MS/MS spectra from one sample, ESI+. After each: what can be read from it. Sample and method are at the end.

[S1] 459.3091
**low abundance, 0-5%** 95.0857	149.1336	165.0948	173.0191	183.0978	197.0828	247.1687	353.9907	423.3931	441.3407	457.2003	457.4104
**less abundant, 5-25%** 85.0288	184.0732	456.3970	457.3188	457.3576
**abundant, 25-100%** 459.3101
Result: Low-mass fragments fit 149.1336 C11H17+, 95.0857 C7H11+, 85.0288 C4H5O2+. tR 611 s.

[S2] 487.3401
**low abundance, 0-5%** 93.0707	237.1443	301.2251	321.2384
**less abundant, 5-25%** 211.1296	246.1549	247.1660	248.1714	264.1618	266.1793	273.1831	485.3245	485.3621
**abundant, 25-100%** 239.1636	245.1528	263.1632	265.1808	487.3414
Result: Low-mass fragments fit 93.0707 C7H9+. tR 632 s.

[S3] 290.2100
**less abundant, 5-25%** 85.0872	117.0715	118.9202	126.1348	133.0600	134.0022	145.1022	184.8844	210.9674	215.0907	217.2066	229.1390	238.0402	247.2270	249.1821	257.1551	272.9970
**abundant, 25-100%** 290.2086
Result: No confident match or formula. tR 551 s.

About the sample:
Species: Homo sapiens
MS platform: maXis 4G
Preparation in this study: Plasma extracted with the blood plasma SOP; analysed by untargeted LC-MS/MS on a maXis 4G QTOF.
Material: blood plasma
Clinical group: healthy
Title: Nobel twin study blood plasma
